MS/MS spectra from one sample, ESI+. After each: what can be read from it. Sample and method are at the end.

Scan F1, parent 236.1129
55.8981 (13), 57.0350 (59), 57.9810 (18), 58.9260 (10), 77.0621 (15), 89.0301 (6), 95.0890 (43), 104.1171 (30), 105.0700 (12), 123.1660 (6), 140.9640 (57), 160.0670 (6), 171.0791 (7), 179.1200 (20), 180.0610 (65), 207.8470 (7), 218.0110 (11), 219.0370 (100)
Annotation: No formula scored well. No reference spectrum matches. Retention time: 57.2 min.

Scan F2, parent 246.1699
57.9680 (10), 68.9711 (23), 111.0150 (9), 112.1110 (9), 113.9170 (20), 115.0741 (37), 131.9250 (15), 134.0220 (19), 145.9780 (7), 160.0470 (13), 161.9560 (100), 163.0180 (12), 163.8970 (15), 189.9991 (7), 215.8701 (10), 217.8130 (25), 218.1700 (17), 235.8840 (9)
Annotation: Tentative composition C12H24NO4+. Some main peaks are unassigned, so the spectrum may be mixed. Retention time: 57.2 min.

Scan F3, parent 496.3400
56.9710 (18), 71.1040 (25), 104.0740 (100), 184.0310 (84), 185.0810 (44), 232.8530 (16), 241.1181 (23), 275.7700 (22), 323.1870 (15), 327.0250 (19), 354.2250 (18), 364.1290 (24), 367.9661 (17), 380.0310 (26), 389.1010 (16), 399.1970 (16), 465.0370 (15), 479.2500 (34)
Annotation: Tentative composition C24H51NO7P+. Some main peaks are unassigned, so the spectrum may be mixed. Retention time: 57.2 min.

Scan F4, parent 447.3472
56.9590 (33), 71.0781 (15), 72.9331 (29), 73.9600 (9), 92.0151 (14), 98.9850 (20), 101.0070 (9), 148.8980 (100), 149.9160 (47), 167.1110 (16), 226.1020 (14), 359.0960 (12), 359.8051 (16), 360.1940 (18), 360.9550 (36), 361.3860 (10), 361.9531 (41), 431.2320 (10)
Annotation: Tentative composition C28H47O4+. Some main peaks are unassigned, so the spectrum may be mixed. Retention time: 57.2 min.

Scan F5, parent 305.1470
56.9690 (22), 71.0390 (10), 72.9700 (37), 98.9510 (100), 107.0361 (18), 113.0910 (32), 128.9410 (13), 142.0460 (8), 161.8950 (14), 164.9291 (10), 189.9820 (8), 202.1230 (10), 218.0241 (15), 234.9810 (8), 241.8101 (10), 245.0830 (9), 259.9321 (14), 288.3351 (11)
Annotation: Tentative composition C14H22N2NaO4+. This ion alone may not settle the call. Some main peaks are unassigned, so the spectrum may be mixed. Retention time: 57.2 min.

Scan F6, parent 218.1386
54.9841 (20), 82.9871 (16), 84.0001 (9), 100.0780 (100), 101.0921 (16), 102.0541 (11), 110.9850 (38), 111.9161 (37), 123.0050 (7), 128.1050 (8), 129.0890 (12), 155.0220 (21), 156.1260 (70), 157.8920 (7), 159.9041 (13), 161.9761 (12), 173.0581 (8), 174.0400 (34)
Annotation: Tentative composition C10H20NO4+. Some main peaks are unassigned, so the spectrum may be mixed. Retention time: 57.2 min.

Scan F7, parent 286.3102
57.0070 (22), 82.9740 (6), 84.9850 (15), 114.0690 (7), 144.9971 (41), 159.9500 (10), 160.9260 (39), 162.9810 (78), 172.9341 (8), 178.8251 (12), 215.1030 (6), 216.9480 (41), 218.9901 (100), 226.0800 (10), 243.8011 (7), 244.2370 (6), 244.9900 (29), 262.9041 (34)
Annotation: Tentative composition C18H40NO+. Some main peaks are unassigned, so the spectrum may be mixed. Retention time: 57.2 min.

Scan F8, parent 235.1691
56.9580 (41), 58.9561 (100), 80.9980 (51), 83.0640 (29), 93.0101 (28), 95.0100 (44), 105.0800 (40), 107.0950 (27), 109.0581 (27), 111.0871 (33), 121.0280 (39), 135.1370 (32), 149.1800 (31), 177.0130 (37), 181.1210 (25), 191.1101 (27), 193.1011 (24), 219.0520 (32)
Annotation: Tentative composition C15H23O2+. Some main peaks are unassigned, so the spectrum may be mixed. Retention time: 57.2 min.

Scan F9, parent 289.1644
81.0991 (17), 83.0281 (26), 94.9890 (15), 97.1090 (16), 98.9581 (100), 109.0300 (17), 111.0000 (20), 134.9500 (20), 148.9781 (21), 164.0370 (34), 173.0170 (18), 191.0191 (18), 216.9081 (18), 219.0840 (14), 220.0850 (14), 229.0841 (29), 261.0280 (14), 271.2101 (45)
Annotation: No formula scored well. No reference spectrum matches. Retention time: 57.2 min.

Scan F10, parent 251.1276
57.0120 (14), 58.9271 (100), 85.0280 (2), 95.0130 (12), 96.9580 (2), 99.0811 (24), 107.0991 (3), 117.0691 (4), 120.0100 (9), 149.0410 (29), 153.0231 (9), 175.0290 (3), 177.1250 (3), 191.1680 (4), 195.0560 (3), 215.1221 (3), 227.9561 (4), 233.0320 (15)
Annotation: The ion is C14H19O4+. This scan alone may not settle the call. Some main peaks are unassigned, so the spectrum may be mixed. Retention time: 57.2 min.

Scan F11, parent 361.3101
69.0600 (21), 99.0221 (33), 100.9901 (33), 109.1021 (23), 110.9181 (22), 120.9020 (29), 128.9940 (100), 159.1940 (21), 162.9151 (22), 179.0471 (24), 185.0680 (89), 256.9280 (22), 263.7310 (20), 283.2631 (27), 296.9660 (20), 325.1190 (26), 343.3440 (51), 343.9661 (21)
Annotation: Precursor loses C6H6 to 283.2631. No formula scored well. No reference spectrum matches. Retention time: 57.2 min.

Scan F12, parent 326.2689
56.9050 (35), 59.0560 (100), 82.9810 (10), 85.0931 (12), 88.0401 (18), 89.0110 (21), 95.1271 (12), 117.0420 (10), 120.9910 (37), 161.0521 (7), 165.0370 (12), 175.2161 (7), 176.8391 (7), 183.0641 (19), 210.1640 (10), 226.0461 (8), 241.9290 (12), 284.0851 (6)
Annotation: Tentative composition C19H36NO3+. Some main peaks are unassigned, so the spectrum may be mixed. Retention time: 57.2 min.

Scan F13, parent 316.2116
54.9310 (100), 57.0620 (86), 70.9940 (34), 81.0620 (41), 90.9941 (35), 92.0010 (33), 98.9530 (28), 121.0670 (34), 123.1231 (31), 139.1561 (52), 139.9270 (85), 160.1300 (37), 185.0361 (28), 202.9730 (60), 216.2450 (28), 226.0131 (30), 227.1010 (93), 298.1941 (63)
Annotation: No formula scored well. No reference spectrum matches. Retention time: 57.2 min.

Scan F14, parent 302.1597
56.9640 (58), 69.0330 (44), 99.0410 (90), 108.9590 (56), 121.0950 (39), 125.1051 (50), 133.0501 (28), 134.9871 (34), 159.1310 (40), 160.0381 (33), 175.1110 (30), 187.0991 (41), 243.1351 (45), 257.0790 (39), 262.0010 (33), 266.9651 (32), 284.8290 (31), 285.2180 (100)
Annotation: Tentative composition C14H24NO6+. This scan alone may not settle the call. Some main peaks are unassigned, so the spectrum may be mixed. Retention time: 57.2 min.

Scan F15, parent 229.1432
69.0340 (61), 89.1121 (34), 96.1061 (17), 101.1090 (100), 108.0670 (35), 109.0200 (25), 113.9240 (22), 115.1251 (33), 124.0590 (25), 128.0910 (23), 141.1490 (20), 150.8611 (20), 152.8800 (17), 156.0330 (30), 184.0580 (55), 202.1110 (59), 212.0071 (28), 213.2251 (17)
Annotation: Tentative composition C12H21O4+. This ion alone may not settle the call. Some main peaks are unassigned, so the spectrum may be mixed. Retention time: 57.2 min.

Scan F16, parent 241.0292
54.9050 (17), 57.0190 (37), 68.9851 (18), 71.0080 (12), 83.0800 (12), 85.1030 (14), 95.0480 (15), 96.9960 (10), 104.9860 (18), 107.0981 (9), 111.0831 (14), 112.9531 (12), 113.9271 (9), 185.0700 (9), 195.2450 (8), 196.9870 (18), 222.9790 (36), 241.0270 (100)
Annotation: No formula scored well. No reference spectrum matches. Retention time: 57.2 min.

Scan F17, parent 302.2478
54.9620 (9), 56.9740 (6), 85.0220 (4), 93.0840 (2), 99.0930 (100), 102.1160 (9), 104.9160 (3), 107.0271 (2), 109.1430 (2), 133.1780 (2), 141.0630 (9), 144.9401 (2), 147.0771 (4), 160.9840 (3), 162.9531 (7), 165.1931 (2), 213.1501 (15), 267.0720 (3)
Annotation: Tentative composition C20H32NO+. Some main peaks are unassigned, so the spectrum may be mixed. Retention time: 57.2 min.

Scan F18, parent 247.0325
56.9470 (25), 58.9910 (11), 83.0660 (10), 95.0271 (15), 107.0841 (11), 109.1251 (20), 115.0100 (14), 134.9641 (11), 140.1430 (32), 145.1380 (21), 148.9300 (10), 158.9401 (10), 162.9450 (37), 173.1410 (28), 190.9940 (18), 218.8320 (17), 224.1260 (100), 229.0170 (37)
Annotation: No formula scored well. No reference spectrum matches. Retention time: 57.2 min.

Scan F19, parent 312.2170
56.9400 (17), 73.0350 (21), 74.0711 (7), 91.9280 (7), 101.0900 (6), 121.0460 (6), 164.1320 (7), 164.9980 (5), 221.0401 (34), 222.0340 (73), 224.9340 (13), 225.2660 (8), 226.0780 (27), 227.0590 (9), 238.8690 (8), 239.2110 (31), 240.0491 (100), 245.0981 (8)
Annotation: Tentative composition C17H30NO4+. Some main peaks are unassigned, so the spectrum may be mixed. Retention time: 57.2 min.

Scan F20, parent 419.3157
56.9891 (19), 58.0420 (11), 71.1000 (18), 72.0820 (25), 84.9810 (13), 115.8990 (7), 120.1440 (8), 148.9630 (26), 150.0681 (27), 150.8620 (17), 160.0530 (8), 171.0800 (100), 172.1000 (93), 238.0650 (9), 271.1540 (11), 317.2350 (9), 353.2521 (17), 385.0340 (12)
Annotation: Tentative composition C26H43O4+. Some main peaks are unassigned, so the spectrum may be mixed. Retention time: 57.2 min.

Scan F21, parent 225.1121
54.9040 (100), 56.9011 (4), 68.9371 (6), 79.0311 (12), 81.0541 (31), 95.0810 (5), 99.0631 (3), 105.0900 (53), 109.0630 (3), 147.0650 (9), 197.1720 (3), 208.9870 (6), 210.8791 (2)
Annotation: The ion is C12H17O4+. This scan alone may not settle the call. Retention time: 57.2 min.

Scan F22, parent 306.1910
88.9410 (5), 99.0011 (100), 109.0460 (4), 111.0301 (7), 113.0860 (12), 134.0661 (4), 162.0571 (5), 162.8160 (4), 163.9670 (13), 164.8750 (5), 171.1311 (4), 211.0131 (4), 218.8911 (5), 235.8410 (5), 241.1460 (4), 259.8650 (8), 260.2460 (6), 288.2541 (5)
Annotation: Tentative composition C14H28NO6+. This scan alone may not settle the call. Some main peaks are unassigned, so the spectrum may be mixed. Retention time: 57.2 min.

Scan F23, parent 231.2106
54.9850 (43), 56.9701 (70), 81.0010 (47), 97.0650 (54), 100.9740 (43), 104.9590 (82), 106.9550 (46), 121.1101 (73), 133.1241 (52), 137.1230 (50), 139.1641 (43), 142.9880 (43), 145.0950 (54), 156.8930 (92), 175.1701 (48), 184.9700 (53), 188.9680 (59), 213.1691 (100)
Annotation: No formula scored well. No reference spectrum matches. Retention time: 57.2 min.

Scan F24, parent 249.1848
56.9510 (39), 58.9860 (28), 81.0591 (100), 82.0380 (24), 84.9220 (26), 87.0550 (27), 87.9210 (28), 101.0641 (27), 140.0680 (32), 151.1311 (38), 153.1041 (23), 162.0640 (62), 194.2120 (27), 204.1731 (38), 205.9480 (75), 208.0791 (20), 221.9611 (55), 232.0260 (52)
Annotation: Tentative composition C16H25O2+. Some main peaks are unassigned, so the spectrum may be mixed. Retention time: 57.2 min.

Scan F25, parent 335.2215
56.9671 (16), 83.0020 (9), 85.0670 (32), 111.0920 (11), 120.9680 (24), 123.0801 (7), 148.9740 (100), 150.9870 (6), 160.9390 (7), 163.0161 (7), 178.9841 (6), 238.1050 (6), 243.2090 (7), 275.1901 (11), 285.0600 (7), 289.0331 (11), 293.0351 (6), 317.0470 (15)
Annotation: Tentative composition C20H31O4+. Some main peaks are unassigned, so the spectrum may be mixed. Retention time: 57.2 min.

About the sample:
Organism: Homo sapiens
Acquired on: Orbitrap Eclipse
Material: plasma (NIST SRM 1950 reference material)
Method: MS/MS in quadrupole linear ion trap
Data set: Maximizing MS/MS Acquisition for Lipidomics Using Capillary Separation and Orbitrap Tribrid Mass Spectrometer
